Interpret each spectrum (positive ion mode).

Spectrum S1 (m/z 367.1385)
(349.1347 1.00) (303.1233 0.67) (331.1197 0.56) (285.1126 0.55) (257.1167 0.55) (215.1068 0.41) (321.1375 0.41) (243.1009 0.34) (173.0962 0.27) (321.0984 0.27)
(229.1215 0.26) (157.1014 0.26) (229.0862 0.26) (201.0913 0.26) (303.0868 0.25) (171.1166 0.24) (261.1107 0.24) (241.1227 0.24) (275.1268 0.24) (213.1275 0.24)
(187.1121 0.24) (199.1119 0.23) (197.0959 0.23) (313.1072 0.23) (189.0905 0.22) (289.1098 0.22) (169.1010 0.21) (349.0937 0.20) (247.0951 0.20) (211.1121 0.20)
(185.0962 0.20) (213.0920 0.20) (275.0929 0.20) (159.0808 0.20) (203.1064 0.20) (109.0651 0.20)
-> Small ions: 171.1166 C13H15+, 169.1010 C13H13+, 109.0651 C7H9O+. No confident formula. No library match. RT = 3.6 min

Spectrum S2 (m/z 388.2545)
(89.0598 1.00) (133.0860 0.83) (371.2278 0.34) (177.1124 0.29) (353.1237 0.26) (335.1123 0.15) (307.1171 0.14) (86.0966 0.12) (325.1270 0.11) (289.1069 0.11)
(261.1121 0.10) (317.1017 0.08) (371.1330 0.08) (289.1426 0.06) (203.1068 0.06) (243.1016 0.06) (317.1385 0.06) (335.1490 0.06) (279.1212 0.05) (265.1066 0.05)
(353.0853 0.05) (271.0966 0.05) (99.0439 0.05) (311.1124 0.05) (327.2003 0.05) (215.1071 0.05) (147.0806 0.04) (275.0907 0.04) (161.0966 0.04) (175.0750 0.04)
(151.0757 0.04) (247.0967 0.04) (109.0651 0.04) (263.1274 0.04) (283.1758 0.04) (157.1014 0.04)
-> Small ions: 89.0598 C4H9O2+, 86.0966 C5H12N+. No confident formula. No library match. RT = 3.6 min

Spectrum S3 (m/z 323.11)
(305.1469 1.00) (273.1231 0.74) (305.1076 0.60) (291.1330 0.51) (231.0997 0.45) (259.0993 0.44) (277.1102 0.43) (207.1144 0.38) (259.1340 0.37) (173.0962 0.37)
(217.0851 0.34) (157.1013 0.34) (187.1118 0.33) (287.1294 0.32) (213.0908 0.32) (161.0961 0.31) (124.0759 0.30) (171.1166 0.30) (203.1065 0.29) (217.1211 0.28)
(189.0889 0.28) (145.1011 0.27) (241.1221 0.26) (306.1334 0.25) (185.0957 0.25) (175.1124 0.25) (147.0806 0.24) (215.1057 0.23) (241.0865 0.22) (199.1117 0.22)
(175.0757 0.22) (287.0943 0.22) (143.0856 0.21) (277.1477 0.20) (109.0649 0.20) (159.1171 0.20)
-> Probably not a sample metabolite as such: calcium adduct ion, CaC14H23N2O2S+. RT = 3.7 min

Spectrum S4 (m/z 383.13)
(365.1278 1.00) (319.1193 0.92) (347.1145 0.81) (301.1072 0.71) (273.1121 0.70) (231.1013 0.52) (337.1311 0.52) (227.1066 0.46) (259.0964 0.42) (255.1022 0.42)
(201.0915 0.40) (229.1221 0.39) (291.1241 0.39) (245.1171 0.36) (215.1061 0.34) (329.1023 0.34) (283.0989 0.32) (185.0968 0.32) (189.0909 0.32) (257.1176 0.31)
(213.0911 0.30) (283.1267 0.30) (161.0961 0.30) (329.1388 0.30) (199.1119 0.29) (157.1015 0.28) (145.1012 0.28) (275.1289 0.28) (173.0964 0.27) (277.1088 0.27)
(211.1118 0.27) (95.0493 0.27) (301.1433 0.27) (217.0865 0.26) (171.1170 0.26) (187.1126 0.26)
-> Probably not a sample metabolite as such: calcium adduct ion, CaC18H28O4Cl+. RT = 3.6 min

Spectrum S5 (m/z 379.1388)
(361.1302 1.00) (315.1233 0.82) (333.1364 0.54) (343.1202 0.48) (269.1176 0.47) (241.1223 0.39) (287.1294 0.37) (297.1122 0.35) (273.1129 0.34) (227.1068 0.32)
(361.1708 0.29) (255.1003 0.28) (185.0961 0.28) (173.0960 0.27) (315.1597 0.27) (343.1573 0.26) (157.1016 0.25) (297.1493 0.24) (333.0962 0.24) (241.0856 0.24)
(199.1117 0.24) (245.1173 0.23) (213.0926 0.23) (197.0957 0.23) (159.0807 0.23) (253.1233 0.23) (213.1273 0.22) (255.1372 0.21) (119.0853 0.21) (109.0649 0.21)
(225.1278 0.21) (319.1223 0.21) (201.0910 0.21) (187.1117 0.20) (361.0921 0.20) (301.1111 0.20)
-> Small ions: 119.0853 C9H11+, 109.0649 C7H9O+. No confident formula. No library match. RT = 3.7 min

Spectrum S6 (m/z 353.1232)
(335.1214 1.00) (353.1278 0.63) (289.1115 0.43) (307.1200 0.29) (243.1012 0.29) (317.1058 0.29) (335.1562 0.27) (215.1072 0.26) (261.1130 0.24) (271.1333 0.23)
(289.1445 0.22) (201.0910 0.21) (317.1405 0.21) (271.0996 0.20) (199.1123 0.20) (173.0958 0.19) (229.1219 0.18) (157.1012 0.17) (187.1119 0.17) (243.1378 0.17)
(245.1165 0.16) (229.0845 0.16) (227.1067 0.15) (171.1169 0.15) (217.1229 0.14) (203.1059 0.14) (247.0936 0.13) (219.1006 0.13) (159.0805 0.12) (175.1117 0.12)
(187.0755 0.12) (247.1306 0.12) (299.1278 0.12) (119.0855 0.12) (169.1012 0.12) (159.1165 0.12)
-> Small ions: 159.1165 C12H15+, 119.0855 C9H11+. No confident formula. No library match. RT = 3.8 min

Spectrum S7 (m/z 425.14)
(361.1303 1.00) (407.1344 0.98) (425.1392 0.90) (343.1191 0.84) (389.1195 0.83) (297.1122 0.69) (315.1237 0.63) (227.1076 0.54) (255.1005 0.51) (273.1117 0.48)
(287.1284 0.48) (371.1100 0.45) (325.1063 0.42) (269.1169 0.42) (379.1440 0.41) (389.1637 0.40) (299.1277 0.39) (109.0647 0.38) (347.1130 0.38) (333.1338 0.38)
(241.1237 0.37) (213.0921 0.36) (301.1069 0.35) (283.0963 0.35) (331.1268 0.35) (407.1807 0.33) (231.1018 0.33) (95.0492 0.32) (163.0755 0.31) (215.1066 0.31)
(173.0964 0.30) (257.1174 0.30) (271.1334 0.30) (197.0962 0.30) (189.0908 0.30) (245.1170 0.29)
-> Probably not a sample metabolite as such: calcium adduct ion, CaC15H31NO8S+. RT = 3.7 min

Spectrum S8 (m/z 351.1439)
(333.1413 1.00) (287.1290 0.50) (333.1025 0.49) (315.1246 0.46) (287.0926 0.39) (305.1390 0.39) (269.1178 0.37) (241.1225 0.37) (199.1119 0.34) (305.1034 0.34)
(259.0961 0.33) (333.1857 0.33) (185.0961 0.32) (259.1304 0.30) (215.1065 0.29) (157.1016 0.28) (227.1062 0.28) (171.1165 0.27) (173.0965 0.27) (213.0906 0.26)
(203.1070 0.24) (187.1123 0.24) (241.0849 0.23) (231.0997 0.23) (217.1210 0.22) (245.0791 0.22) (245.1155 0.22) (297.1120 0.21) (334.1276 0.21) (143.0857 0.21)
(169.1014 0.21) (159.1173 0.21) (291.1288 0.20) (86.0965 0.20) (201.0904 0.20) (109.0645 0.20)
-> Small ions: 171.1165 C13H15+, 169.1014 C13H13+, 159.1173 C12H15+, 143.0857 C11H11+, 109.0645 C7H9O+, 86.0965 C5H12N+. No confident formula. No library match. RT = 3.7 min

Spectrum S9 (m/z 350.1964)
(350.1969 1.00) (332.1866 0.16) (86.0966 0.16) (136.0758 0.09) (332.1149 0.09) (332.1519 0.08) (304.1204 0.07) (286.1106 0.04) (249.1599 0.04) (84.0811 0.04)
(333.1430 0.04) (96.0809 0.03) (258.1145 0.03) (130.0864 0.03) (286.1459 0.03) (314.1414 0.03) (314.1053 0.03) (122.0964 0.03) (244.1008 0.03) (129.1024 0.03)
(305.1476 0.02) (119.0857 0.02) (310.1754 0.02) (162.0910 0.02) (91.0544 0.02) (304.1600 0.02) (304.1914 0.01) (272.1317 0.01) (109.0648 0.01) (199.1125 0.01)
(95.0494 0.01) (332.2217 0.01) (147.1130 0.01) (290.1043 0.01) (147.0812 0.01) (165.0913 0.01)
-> Small ions: 165.0913 C10H13O2+, 147.1130 C6H15N2O2+, 136.0758 C8H10NO+, 130.0864 C6H12NO2+, 129.1024 C6H13N2O+, 122.0964 C8H12N+, 119.0857 C9H11+, 109.0648 C7H9O+, 96.0809 C6H10N+, 95.0494 C6H7O+, 91.0544 C7H7+, 86.0966 C5H12N+, 84.0811 C5H10N+. No confident formula. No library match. RT = 3.7 min

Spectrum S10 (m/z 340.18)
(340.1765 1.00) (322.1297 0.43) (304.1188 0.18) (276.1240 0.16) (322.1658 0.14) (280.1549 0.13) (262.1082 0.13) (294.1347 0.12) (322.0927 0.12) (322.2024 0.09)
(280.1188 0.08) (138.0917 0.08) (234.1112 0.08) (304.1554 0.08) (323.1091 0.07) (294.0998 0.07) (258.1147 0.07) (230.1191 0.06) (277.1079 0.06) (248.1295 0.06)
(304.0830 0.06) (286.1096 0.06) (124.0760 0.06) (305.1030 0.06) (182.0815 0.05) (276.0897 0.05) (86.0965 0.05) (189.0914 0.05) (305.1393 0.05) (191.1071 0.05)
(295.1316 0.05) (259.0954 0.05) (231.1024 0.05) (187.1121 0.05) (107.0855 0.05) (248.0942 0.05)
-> Reads as metal adduct ion. RT = 3.6 min

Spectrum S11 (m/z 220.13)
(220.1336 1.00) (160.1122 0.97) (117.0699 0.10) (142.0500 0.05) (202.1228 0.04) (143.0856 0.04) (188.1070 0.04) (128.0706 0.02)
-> No confident formula. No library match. RT = 3.6 min

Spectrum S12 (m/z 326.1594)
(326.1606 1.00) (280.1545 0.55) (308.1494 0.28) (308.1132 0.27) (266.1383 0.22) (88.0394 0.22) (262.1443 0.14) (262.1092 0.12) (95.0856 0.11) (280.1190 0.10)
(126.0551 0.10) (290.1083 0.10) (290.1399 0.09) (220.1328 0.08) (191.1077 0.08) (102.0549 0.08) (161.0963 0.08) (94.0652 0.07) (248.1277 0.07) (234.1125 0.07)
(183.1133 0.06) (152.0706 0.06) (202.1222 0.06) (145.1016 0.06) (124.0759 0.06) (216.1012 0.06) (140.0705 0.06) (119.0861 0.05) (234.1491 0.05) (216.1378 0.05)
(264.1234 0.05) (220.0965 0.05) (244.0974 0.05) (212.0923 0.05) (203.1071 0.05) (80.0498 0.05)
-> Small ions: 152.0706 C8H10NO2+, 140.0705 C7H10NO2+, 126.0551 C6H8NO2+, 124.0759 C7H10NO+, 119.0861 C9H11+, 102.0549 C4H8NO2+, 95.0856 C7H11+, 94.0652 C6H8N+, 88.0394 C3H6NO2+, 80.0498 C5H6N+. No confident formula. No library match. RT = 3.6 min

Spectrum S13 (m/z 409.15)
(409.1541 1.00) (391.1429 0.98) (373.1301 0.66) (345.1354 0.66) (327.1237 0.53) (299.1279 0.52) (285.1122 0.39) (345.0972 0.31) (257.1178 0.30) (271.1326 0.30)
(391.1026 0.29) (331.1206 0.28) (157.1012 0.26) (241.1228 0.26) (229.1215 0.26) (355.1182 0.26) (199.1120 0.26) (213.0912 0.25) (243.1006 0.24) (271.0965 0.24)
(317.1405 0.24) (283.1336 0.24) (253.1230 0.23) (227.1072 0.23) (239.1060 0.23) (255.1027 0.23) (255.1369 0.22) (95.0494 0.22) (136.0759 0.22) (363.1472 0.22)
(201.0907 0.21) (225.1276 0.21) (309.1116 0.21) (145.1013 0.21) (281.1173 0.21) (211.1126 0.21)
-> Small ions: 136.0759 C8H10NO+, 95.0494 C6H7O+. No confident formula. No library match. RT = 3.8 min

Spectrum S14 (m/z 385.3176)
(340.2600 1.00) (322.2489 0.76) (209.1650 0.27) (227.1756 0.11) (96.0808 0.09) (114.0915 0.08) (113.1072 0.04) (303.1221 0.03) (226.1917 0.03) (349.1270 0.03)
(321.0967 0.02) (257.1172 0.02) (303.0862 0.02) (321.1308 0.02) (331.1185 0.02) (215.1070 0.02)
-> Small ions: 114.0915 C6H12NO+, 96.0808 C6H10N+. No confident formula. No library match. RT = 3.7 min

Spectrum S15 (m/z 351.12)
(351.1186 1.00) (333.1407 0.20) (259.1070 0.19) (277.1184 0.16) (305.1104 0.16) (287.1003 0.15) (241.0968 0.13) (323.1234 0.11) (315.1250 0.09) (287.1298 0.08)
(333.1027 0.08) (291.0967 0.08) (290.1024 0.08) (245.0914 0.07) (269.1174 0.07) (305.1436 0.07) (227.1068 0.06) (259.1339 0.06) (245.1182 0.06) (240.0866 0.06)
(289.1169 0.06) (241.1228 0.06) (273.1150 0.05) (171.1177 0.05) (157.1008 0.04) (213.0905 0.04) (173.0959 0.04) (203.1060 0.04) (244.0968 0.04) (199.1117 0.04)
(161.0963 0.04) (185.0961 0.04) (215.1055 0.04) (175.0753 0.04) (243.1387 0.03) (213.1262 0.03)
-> No confident formula. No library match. RT = 3.8 min

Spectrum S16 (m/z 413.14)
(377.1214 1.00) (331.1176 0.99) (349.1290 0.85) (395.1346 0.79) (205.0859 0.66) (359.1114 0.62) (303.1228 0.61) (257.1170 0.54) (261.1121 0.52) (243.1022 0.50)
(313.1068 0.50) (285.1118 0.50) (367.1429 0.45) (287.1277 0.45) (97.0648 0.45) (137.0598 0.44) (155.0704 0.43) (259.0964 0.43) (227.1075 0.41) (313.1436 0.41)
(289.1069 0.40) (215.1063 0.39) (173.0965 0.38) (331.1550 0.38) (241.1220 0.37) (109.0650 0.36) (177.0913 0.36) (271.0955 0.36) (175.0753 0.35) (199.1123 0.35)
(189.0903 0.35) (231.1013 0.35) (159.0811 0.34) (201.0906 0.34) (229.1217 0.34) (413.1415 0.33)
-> Probably not a sample metabolite as such: calcium adduct ion, CaC14H31NO8S+. A better scan would help confirm this. RT = 3.8 min

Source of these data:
Source given for the study: environmental samples
MS platform: Q Exactive
Preparation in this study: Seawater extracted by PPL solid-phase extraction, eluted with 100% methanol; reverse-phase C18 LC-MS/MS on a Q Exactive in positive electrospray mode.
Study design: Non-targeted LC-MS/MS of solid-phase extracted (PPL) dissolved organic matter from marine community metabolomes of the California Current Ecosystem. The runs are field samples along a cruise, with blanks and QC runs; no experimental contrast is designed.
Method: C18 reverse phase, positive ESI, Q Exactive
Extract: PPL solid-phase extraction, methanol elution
Material: seawater dissolved organic matter
Latitude and longitude as deposited: 34.85 N, 121.41 W
Data set: Marine Environmental Metabolomics CCE 2017
